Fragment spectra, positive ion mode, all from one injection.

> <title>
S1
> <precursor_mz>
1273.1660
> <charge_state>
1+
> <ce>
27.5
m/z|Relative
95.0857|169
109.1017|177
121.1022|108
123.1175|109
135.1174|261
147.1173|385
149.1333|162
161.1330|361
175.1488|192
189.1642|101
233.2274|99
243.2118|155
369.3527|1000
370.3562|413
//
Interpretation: Low-mass fragments fit 161.1330 C12H17+, 149.1333 C11H17+, 147.1173 C11H15+, 135.1174 C10H15+, 123.1175 C9H15+, 121.1022 C9H13+, 109.1017 C8H13+, 95.0857 C7H11+. It comes off at 1291 s.

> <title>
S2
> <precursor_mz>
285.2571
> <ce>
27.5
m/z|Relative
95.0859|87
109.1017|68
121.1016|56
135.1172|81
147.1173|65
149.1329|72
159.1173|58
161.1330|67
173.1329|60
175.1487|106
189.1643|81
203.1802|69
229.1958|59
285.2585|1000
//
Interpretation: Tentatively pregnanediol, CC(O)C1CCC2C3CCC4CC(O)CCC4(C)C3CCC12C (C21H36O2, [M+H-2H2O]+). It comes off at 1291 s.
Possible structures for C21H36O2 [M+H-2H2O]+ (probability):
pregnanediol, CC(O)C1CCC2C3CCC4CC(O)CCC4(C)C3CCC12C (52%)
something else (48%)
Assigned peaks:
m/z 95.0859 C7H11+
m/z 109.1017 C8H13+
m/z 121.1016 C9H13+
m/z 135.1172 C10H15+
m/z 147.1173 C11H15+
m/z 149.1329 C11H17+
m/z 159.1173 C12H15+
m/z 161.1330 C12H17+
m/z 173.1329 C13H17+
m/z 175.1487 C13H19+
m/z 189.1643 C14H21+
m/z 203.1802 C15H23+
m/z 229.1958 C17H25+
m/z 285.2585 C21H33+ precursor

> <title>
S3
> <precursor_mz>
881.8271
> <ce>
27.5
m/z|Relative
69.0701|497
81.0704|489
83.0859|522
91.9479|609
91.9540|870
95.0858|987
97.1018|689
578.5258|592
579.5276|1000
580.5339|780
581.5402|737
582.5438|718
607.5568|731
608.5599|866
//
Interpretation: Best ion formula, uncertain: C54H109N2O6+. This ion alone may not settle the call. It comes off at 1291 s.
Assigned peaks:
m/z 69.0701 C5H9+
m/z 81.0704 C6H9+
m/z 83.0859 C6H11+
m/z 95.0858 C7H11+
m/z 97.1018 C7H13+
m/z 580.5339 C36H70NO4+
m/z 582.5438 C36H72NO4+
m/z 608.5599 C38H74NO4+

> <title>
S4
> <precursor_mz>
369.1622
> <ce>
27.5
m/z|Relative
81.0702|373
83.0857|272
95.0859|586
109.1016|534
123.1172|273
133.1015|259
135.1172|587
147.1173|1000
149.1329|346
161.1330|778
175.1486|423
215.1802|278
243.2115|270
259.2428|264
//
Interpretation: Low-mass fragments fit 161.1330 C12H17+, 149.1329 C11H17+, 147.1173 C11H15+, 135.1172 C10H15+, 133.1015 C10H13+, 123.1172 C9H15+, 109.1016 C8H13+, 95.0859 C7H11+, 83.0857 C6H11+, 81.0702 C6H9+. Ranked ion formulas (unconfirmed): C21H25N2O2S+, score 0.22. The spectrum may be mixed. It comes off at 1291 s.

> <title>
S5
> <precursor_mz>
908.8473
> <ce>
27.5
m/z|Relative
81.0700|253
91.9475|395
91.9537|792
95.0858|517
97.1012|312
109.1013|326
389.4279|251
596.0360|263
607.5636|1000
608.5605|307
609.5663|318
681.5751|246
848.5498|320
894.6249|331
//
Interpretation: Low-mass fragments fit 109.1013 C8H13+, 97.1012 C7H13+, 95.0858 C7H11+, 81.0700 C6H9+. It comes off at 1292 s.

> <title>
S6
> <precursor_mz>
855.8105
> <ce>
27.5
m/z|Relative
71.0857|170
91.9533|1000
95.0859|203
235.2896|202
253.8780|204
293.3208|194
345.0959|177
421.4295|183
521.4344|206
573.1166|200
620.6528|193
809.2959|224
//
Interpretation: Best ion formula, uncertain: C52H107N2O6+. This ion alone may not settle the call. Much of the strong signal is not assigned to this ion. It comes off at 1293 s.

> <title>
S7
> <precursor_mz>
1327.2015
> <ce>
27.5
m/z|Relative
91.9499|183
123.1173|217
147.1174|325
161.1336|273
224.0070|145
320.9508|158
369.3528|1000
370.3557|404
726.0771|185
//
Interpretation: Low-mass fragments fit 161.1336 C12H17+, 147.1174 C11H15+, 123.1173 C9H15+. It comes off at 1294 s.

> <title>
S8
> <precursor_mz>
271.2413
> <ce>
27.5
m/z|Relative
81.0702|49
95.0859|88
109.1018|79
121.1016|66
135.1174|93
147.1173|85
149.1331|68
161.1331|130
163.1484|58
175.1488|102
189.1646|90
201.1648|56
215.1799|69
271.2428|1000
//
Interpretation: Precursor loses C4H8 to 215.1799. Low-mass fragments fit 161.1331 C12H17+, 149.1331 C11H17+, 147.1173 C11H15+, 135.1174 C10H15+, 121.1016 C9H13+, 109.1018 C8H13+, 95.0859 C7H11+, 81.0702 C6H9+. It comes off at 1294 s.

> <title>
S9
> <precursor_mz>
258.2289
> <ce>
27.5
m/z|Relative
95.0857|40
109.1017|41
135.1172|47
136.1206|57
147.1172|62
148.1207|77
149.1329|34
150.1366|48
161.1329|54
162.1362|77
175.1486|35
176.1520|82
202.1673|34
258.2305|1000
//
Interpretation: Best ion formula, uncertain: C19H29+. The selected precursor is its M+1 isotope peak. It comes off at 1294 s.

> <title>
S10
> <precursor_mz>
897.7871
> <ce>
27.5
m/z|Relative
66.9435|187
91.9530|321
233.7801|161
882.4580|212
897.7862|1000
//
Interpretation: Composition C56H106NaO6+; not identified further. This ion alone may not settle the call. It comes off at 1294 s.

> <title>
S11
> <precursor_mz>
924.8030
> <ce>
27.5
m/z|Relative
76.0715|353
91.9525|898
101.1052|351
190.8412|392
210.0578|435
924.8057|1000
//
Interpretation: Best ion formula, uncertain: C59H106NO6+. This scan alone may not settle the call. Much of the strong signal is not assigned to this ion. It comes off at 1294 s.

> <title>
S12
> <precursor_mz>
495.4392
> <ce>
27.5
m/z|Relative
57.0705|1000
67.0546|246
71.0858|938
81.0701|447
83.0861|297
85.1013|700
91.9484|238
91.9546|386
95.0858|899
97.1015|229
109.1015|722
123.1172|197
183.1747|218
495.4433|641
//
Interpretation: Best ion formula, uncertain: C31H59O4+. It comes off at 1294 s.
Assigned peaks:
m/z 57.0705 C4H9+
m/z 67.0546 C5H7+
m/z 71.0858 C5H11+
m/z 81.0701 C6H9+
m/z 83.0861 C6H11+
m/z 85.1013 C6H13+
m/z 95.0858 C7H11+
m/z 97.1015 C7H13+
m/z 109.1015 C8H13+
m/z 123.1172 C9H15+
m/z 183.1747 C12H23O+
m/z 495.4433 C31H59O4+ precursor

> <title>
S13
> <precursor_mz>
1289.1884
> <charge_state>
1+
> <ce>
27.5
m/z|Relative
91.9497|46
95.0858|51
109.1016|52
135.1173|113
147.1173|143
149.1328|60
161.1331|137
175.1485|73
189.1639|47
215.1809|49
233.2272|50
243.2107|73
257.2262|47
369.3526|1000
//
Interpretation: Low-mass fragments fit 161.1331 C12H17+, 149.1328 C11H17+, 147.1173 C11H15+, 135.1173 C10H15+, 109.1016 C8H13+, 95.0858 C7H11+. It comes off at 1296 s.

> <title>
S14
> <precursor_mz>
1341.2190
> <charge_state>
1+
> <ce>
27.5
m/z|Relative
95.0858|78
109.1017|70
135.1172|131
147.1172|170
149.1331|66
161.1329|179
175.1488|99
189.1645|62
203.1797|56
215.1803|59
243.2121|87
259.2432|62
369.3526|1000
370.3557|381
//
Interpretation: Low-mass fragments fit 161.1329 C12H17+, 149.1331 C11H17+, 147.1172 C11H15+, 135.1172 C10H15+, 109.1017 C8H13+, 95.0858 C7H11+. It comes off at 1296 s.

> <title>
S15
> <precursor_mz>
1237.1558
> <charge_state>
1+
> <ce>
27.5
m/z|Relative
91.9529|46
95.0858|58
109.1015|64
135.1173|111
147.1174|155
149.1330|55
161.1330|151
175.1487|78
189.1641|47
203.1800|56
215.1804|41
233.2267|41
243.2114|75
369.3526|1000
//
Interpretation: Low-mass fragments fit 161.1330 C12H17+, 149.1330 C11H17+, 147.1174 C11H15+, 135.1173 C10H15+, 109.1015 C8H13+, 95.0858 C7H11+. It comes off at 1296 s.

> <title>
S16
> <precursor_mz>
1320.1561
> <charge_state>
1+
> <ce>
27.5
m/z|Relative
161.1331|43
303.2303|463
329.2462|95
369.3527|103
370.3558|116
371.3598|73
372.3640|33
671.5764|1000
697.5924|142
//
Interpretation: Best ion formula, uncertain: C90H152NaO4+. Much of the strong signal is not assigned to this ion. It comes off at 1296 s.

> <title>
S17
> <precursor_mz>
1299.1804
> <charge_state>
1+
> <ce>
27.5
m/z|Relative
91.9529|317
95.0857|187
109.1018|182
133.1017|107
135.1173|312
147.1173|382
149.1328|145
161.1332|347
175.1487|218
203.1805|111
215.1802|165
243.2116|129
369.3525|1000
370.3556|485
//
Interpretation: Low-mass fragments fit 161.1332 C12H17+, 149.1328 C11H17+, 147.1173 C11H15+, 135.1173 C10H15+, 133.1017 C10H13+, 109.1018 C8H13+, 95.0857 C7H11+. It comes off at 1296 s.

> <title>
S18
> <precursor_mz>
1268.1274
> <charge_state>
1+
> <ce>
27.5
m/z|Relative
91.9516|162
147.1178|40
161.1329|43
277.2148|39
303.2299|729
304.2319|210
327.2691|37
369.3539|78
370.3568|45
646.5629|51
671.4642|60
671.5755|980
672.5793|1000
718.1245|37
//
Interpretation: Composition C86H148NaO4+; not identified further. This ion alone may not settle the call. Much of the strong signal is not assigned to this ion. It comes off at 1297 s.

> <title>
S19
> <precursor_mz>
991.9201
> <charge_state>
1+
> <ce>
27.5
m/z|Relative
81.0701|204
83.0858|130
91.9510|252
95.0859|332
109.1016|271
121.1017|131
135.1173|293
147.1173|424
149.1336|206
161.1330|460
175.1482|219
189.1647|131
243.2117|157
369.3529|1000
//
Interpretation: Low-mass fragments fit 161.1330 C12H17+, 149.1336 C11H17+, 147.1173 C11H15+, 135.1173 C10H15+, 121.1017 C9H13+, 109.1016 C8H13+, 95.0859 C7H11+, 83.0858 C6H11+, 81.0701 C6H9+. It comes off at 1297 s.

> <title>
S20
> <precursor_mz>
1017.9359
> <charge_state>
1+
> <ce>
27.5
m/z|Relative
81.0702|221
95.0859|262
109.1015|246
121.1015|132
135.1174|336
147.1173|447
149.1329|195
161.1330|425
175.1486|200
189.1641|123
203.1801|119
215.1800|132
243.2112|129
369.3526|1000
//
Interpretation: Low-mass fragments fit 161.1330 C12H17+, 149.1329 C11H17+, 147.1173 C11H15+, 135.1174 C10H15+, 121.1015 C9H13+, 109.1015 C8H13+, 95.0859 C7H11+, 81.0702 C6H9+. It comes off at 1298 s.

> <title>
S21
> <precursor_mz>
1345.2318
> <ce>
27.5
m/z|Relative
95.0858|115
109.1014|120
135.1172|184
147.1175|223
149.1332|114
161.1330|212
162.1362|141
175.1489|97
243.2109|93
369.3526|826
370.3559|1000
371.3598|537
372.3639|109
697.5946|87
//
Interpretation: Low-mass fragments fit 161.1330 C12H17+, 149.1332 C11H17+, 147.1175 C11H15+, 135.1172 C10H15+, 109.1014 C8H13+, 95.0858 C7H11+. It comes off at 1299 s.

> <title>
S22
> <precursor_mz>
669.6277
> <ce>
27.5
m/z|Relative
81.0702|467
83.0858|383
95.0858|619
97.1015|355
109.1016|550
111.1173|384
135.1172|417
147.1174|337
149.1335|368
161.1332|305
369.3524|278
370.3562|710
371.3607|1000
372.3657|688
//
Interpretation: Low-mass fragments fit 161.1332 C12H17+, 149.1335 C11H17+, 147.1174 C11H15+, 135.1172 C10H15+, 111.1173 C8H15+, 109.1016 C8H13+, 97.1015 C7H13+, 95.0858 C7H11+, 83.0858 C6H11+, 81.0702 C6H9+. It comes off at 1299 s.

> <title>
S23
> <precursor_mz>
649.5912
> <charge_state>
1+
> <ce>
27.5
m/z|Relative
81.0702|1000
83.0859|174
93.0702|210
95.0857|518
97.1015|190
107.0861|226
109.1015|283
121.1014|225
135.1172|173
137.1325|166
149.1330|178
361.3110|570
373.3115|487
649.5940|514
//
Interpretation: Tentatively the lipid CE 18:2 (C45H76O2, [M+H]+). It comes off at 1299 s.
Assigned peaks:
m/z 81.0702 C6H9+
m/z 83.0859 C6H11+
m/z 93.0702 C7H9+
m/z 95.0857 C7H11+
m/z 97.1015 C7H13+
m/z 107.0861 C8H11+
m/z 109.1015 C8H13+
m/z 121.1014 C9H13+
m/z 135.1172 C10H15+
m/z 137.1325 C10H17+
m/z 149.1330 C11H17+
m/z 361.3110 C24H41O2+
m/z 373.3115 C25H41O2+
m/z 649.5940 C45H77O2+ precursor

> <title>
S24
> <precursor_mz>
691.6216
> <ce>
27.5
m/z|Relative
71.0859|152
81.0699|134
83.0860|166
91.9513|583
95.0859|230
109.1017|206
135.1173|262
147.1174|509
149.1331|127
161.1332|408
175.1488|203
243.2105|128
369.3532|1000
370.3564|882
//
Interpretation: Probably CE 20:4, C47H76O2, as [M+NH4]+. The selected precursor is its M+1 isotope peak. It comes off at 1299 s.

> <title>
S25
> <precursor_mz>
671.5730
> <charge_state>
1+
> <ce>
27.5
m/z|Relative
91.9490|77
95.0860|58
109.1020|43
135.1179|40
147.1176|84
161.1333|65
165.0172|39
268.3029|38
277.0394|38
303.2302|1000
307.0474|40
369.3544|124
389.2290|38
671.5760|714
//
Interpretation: Tentatively the lipid CE 18:2 (C45H76O2, [M+Na]+). It comes off at 1301 s.
Assigned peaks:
m/z 95.0860 C7H11+
m/z 109.1020 C8H13+
m/z 147.1176 C11H15+
m/z 161.1333 C12H17+
m/z 369.3544 C27H45+
m/z 671.5760 C45H76NaO2+ precursor

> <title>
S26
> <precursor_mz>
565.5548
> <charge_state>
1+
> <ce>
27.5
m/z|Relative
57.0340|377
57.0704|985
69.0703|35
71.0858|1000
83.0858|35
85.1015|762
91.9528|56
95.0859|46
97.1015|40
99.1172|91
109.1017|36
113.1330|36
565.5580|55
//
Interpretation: Ranked ion formulas (unconfirmed): C37H73O3+, score 0.90. If right, neutral C37H72O3, [M+H]+. If C37H73O3+: fragment formulas: 99.1172 C7H15+, 97.1015 C7H13+, 95.0859 C7H11+, 85.1015 C6H13+, 71.0858 C5H11+, 57.0704 C4H9+, 57.0340 C3H5O+. It comes off at 1301 s.

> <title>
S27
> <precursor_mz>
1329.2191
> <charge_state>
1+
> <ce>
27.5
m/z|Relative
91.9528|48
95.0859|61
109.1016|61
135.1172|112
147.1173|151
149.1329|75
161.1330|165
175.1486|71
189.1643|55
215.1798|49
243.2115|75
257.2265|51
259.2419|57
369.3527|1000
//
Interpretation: Low-mass fragments fit 161.1330 C12H17+, 149.1329 C11H17+, 147.1173 C11H15+, 135.1172 C10H15+, 109.1016 C8H13+, 95.0859 C7H11+. It comes off at 1301 s.

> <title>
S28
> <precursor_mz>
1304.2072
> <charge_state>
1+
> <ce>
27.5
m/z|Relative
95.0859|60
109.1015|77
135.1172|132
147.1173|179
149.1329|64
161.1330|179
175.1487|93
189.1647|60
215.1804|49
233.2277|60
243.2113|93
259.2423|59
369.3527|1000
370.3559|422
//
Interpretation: Low-mass fragments fit 161.1330 C12H17+, 149.1329 C11H17+, 147.1173 C11H15+, 135.1172 C10H15+, 109.1015 C8H13+, 95.0859 C7H11+. It comes off at 1301 s.

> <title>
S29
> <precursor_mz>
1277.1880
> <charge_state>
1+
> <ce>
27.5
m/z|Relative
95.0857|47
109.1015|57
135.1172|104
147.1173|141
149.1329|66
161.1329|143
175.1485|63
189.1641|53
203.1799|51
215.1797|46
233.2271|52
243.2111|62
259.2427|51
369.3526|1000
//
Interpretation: Low-mass fragments fit 161.1329 C12H17+, 149.1329 C11H17+, 147.1173 C11H15+, 135.1172 C10H15+, 109.1015 C8H13+. It comes off at 1302 s.

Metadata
Sample origin: Mus musculus
Mass spectrometer: Thermo Q Exactive Orbitrap
Sample metadata: medium: linoleic acid-enriched diet; material: blood plasma; treatment: dimethyl fumarate; chromatography: Reversed phase; Thermo Acclaim C30 (150 x 2.1mm,3um); diet: LA; sample source: Plasma
Dataset: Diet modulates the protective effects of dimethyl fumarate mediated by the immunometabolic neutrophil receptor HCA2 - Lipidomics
